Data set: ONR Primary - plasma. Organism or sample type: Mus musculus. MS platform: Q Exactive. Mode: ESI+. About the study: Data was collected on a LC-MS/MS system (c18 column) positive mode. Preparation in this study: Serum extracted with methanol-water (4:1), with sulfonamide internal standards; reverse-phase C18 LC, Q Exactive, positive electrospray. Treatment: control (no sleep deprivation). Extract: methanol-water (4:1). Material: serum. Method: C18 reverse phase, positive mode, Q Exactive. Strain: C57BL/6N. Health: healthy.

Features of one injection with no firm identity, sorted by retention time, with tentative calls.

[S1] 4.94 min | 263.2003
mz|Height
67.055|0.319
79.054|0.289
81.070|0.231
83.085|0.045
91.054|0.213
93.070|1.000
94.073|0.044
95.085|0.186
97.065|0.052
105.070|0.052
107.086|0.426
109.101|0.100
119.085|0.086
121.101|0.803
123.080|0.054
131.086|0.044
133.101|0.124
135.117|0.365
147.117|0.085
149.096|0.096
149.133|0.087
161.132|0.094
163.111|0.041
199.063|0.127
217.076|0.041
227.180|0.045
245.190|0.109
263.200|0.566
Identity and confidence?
A weak lead: FA 17:3;O, C17H28O3, [M+H-H2O]+. (p = 0.57).
Peaks: m/z 67.055 C5H7+ (C12H20O2 lost) | m/z 79.054 C6H7+ (C11H20O2 lost) | m/z 81.070 C6H9+ (C11H18O2 lost) | m/z 83.085 C6H11+ (C11H16O2 lost) | m/z 91.054 C7H7+ (C10H20O2 lost) | m/z 93.070 C7H9+ (C10H18O2 lost) | m/z 95.085 C7H11+ (C10H16O2 lost) | m/z 97.065 C6H9O+ (C11H18O lost) | m/z 105.070 C8H9+ (C9H18O2 lost) | m/z 107.086 C8H11+ (C9H16O2 lost) | m/z 109.101 C8H13+ (C9H14O2 lost) | m/z 119.085 C9H11+ (C8H16O2 lost) | m/z 121.101 C9H13+ (C8H14O2 lost) | m/z 123.080 C8H11O+ (C9H16O lost) | m/z 131.086 C10H11+ (C7H16O2 lost) | m/z 133.101 C10H13+ (C7H14O2 lost) | m/z 135.117 C10H15+ (C7H12O2 lost) | m/z 147.117 C11H15+ (C6H12O2 lost) | m/z 149.096 C10H13O+ (C7H14O lost) | m/z 149.133 C11H17+ (C6H10O2 lost) | m/z 161.132 C12H17+ (C5H10O2 lost) | m/z 227.180 C17H23+ (2 H2O lost) | m/z 245.190 C17H25O+ (H2O lost) | m/z 263.200 precursor

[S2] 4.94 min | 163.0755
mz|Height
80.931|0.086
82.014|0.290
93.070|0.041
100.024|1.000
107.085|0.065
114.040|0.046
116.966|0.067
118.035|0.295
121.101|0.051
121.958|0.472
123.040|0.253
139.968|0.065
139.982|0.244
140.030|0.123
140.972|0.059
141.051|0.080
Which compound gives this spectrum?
Low-mass fragments fit 107.085 C8H11+. No formula scored well. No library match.

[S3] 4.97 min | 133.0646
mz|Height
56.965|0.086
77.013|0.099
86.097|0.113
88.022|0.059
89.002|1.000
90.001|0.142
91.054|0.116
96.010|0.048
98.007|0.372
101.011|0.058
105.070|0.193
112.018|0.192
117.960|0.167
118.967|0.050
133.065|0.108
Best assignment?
Mass differences fit CO to 105.070, C2H2O to 91.054. Low-mass fragments fit 105.070 C8H9+, 91.054 C7H7+, 86.097 C5H12N+. No formula scored well. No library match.

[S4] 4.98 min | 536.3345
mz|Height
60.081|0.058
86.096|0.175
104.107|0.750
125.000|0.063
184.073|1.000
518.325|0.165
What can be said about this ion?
A weak lead: LPC 18:2;O, C26H50NO8P, [M+H]+. (p = 0.95).
Peaks: m/z 60.081 C3H10N+ | m/z 86.096 C5H12N+ | m/z 104.107 C5H14NO+ | m/z 125.000 C2H6O4P+ | m/z 184.073 C5H15NO4P+ | m/z 518.325 C26H49NO7P+ (H2O lost)

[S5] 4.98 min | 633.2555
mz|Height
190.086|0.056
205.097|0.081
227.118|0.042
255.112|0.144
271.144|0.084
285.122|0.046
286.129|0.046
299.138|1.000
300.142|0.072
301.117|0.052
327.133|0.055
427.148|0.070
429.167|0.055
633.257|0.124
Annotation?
Ion formula probably C33H37N4O9+. (p = 0.66).
Peaks: m/z 190.086 C11H12NO2+ | m/z 205.097 C11H13N2O2+ | m/z 227.118 C14H15N2O+ | m/z 255.112 C15H15N2O2+ | m/z 271.144 C16H19N2O2+ | m/z 285.122 C16H17N2O3+ | m/z 286.129 C13H20NO6+ | m/z 299.138 C17H19N2O3+ | m/z 301.117 C16H17N2O4+ | m/z 327.133 C18H19N2O4+ | m/z 429.167 C22H25N2O7+ | m/z 633.257 precursor

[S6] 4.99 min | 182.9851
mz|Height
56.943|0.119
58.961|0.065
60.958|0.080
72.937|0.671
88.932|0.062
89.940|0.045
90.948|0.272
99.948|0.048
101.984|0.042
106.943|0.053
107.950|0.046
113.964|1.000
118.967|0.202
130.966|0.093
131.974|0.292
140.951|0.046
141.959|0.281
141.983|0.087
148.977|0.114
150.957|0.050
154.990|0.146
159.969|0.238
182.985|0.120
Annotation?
Reads as inorganic or metal-containing ion. (p = 0.80)

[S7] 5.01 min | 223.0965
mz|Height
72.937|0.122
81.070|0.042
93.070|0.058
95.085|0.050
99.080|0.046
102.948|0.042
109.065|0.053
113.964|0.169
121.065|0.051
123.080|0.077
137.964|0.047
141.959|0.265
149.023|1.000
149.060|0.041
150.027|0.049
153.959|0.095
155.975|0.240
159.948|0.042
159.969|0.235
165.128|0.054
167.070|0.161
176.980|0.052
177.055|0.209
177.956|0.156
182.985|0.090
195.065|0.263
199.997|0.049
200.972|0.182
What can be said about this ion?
Likely formula C12H14O4 ([M+H]+, ion C12H15O4+). (p = 0.72).
Peaks: m/z 81.070 C6H9+ (C6H6O4 lost) | m/z 93.070 C7H9+ (C5H6O4 lost) | m/z 95.085 C7H11+ (C5H4O4 lost) | m/z 99.080 C6H11O+ (C6H4O3 lost) | m/z 109.065 C7H9O+ (C5H6O3 lost) | m/z 121.065 C8H9O+ (C4H6O3 lost) | m/z 123.080 C8H11O+ (C4H4O3 lost) | m/z 149.023 C8H5O3+ (C4H10O lost) | m/z 149.060 C9H9O2+ (C3H6O2 lost) | m/z 167.070 C9H11O3+ (C3H4O lost) | m/z 177.055 C10H9O3+ (C2H6O lost) | m/z 195.065 C10H11O4+ (C2H4 lost)
Candidates for C12H14O4 [M+H]+, with the chance of each: Diethyl phthalate, CCOC(=O)c1ccccc1C(=O)OCC: 12% | other: 88%

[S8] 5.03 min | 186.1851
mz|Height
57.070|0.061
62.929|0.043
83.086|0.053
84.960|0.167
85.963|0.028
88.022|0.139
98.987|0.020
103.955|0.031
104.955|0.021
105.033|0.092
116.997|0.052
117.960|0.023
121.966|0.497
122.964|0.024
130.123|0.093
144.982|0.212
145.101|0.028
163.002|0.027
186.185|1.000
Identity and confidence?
Ion formula probably C11H24NO+. Some main peaks are unassigned, so the spectrum may be mixed.

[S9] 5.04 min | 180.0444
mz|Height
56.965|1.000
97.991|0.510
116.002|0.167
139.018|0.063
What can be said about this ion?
Likely calcium adduct ion: CaC6H10N3O+. (p = 0.94)

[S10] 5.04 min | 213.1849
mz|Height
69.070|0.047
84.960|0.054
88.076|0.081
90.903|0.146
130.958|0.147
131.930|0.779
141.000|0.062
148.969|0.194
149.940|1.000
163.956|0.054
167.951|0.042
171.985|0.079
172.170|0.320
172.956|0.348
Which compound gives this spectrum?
Reads as inorganic or metal-containing ion. (p = 0.80)

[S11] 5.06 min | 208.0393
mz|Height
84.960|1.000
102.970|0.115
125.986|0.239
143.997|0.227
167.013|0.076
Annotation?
Likely calcium adduct ion: CaC7H10N3O2+. (p = 0.80)

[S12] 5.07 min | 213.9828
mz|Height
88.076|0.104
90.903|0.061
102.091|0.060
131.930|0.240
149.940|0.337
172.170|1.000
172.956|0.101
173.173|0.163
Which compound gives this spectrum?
Reads as inorganic or metal-containing ion. This scan alone may not settle the call. (p = 0.78)

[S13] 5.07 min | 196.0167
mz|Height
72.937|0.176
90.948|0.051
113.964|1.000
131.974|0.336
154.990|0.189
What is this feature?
Reads as inorganic or metal-containing ion. (p = 0.80)

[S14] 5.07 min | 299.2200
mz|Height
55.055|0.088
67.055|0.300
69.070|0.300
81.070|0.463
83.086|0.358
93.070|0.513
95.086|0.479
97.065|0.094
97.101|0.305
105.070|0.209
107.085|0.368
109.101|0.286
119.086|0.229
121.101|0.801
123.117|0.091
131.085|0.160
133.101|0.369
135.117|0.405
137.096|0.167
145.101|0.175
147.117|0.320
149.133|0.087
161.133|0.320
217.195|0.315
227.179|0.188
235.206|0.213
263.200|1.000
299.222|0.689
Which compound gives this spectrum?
Ion formula C17H31O4+; adduct and structure open. (p = 1.00).
Peaks: m/z 55.055 C4H7+ | m/z 67.055 C5H7+ | m/z 69.070 C5H9+ | m/z 81.070 C6H9+ | m/z 83.086 C6H11+ | m/z 93.070 C7H9+ | m/z 95.086 C7H11+ | m/z 97.065 C6H9O+ | m/z 97.101 C7H13+ | m/z 105.070 C8H9+ (C9H22O4 lost) | m/z 107.085 C8H11+ (C9H20O4 lost) | m/z 109.101 C8H13+ (C9H18O4 lost) | m/z 119.086 C9H11+ (C8H20O4 lost) | m/z 121.101 C9H13+ (C8H18O4 lost) | m/z 123.117 C9H15+ (C8H16O4 lost) | m/z 131.085 C10H11+ (C7H20O4 lost) | m/z 133.101 C10H13+ (C7H18O4 lost) | m/z 135.117 C10H15+ (C7H16O4 lost) | m/z 137.096 C9H13O+ (C8H18O3 lost) | m/z 145.101 C11H13+ (C6H18O4 lost) | m/z 147.117 C11H15+ (C6H16O4 lost) | m/z 149.133 C11H17+ (C6H14O4 lost) | m/z 161.133 C12H17+ (C5H14O4 lost) | m/z 217.195 C16H25+ (CH6O4 lost) | m/z 227.179 C17H23+ (H8O4 lost) | m/z 235.206 C16H27O+ (CH2O2 + H2O lost) | m/z 263.200 C17H27O2+ (2 H2O lost) | m/z 299.222 precursor

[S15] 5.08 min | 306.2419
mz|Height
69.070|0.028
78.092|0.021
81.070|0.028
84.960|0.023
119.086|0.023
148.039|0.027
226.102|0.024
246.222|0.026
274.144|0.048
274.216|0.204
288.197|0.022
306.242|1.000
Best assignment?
Ion formula probably C19H32NO2+. (p = 0.66).
Peaks: m/z 69.070 C5H9+ | m/z 81.070 C6H9+ | m/z 119.086 C9H11+ (C10H21NO2 lost) | m/z 246.222 C17H28N+ (C2H4O2 lost) | m/z 274.216 C18H28NO+ (CH4O lost) | m/z 306.242 precursor

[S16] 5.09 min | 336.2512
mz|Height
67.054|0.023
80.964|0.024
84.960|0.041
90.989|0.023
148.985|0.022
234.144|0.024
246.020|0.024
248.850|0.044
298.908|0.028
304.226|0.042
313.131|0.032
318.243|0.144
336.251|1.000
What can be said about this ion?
Ion formula probably C18H35NNaO3+. This scan alone may not settle the call.

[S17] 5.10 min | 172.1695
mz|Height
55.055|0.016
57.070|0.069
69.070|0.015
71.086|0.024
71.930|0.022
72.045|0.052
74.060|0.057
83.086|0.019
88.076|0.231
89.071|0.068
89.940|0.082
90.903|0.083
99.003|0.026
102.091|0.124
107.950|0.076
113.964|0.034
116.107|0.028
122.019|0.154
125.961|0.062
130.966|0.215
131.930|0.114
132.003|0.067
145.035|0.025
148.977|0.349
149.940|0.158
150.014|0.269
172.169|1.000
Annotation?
Likely formula C10H21NO ([M+H]+, ion C10H22NO+).

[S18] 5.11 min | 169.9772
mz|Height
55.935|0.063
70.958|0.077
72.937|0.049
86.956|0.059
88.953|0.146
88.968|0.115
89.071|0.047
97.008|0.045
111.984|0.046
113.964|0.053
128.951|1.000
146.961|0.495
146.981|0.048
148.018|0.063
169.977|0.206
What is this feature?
Reads as inorganic or metal-containing ion. (p = 0.80)

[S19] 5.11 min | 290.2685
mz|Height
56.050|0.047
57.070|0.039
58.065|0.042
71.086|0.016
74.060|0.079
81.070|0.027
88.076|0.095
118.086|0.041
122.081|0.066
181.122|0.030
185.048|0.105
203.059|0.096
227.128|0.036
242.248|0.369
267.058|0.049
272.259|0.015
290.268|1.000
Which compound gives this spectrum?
Ion formula probably C16H36NO3+. (p = 0.84).
Peaks: m/z 56.050 C3H6N+ | m/z 57.070 C4H9+ | m/z 58.065 C3H8N+ | m/z 71.086 C5H11+ | m/z 74.060 C3H8NO+ | m/z 81.070 C6H9+ | m/z 88.076 C4H10NO+ | m/z 118.086 C5H12NO2+ (C11H24O lost) | m/z 122.081 C4H12NO3+ (C12H24 lost) | m/z 242.248 C15H32NO+ (CH4O2 lost) | m/z 272.259 C16H34NO2+ (H2O lost) | m/z 290.268 precursor
